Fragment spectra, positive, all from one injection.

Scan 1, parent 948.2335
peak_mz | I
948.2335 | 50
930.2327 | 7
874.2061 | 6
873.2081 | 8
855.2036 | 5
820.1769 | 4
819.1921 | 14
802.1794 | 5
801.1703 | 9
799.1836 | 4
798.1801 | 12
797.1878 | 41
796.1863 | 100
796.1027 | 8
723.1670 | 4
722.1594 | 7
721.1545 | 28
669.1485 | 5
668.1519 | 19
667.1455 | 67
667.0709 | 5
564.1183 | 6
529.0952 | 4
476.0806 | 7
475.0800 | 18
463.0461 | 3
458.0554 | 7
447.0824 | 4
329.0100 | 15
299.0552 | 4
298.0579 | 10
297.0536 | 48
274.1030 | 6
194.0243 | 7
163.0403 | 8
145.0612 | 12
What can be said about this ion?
Neutral losses: C5H7NO3 to 819.1921. Fragments with one fitting formula: 145.0612 C5H9N2O3+. RT = 2.3 min

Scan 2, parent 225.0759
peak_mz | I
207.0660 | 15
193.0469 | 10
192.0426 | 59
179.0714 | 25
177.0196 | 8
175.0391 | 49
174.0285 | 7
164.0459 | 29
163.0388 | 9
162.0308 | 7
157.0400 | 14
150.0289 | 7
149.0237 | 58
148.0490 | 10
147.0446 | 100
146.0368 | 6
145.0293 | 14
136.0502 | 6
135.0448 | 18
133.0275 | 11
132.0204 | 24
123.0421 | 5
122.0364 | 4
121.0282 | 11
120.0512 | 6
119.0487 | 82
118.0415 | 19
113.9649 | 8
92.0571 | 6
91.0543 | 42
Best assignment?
Neutral losses: H2O to 207.0660, CH2O2 to 179.0714. Tentatively Sinapic acid, COc1cc(C=CC(=O)O)cc(OC)c1O (C11H12O5, [M+H]+). Confidence 0.56. RT = 2.5 min.
Candidates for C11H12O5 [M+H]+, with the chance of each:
Sinapic acid, COc1cc(C=CC(=O)O)cc(OC)c1O 0.56
3-(3-hydroxy-4,5-dimethoxyphenyl)prop-2-enoic acid, COc1cc(C=CC(=O)O)cc(O)c1OC 0.08
something else 0.36

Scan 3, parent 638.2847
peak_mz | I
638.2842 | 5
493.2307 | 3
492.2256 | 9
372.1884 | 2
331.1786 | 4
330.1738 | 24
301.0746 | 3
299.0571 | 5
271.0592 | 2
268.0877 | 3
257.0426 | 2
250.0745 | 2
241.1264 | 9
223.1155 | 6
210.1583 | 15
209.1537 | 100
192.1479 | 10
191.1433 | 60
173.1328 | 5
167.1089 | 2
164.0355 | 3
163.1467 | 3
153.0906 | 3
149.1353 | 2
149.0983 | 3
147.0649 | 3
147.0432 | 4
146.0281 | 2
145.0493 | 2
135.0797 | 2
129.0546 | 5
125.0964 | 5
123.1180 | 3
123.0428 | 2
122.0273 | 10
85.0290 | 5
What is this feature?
Fragments with one fitting formula: 173.1328 C13H17+, 129.0546 C6H9O3+. RT = 2.7 min

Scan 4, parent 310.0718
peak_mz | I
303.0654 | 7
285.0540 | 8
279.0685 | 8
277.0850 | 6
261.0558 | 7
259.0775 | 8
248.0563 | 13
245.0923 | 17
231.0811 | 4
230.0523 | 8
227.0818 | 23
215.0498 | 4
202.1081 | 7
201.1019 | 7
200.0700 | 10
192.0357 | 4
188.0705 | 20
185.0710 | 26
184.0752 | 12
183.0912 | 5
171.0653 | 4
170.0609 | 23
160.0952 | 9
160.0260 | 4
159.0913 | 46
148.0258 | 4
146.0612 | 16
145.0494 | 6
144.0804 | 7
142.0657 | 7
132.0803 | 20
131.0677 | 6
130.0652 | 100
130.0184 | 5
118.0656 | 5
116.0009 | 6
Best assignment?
Reads as calcium adduct ion (CaC11H16N3O5+). Confidence 0.52. RT = 3.1 min

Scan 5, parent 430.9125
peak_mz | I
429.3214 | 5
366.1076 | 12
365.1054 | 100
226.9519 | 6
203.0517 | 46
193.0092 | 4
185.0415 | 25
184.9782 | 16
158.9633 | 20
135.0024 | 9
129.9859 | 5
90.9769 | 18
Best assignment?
Reads as salt cluster ion (C6O6F9Na4+). Confidence 0.81. RT = 11.6 min

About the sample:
Source given for the study: food metagenome
Mass spectrometer: maXis
Method: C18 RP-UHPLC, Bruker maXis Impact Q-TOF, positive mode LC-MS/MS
Material: food and beverage
Extract: ethanol
Study: Global Foodomics dataset 3500
Repository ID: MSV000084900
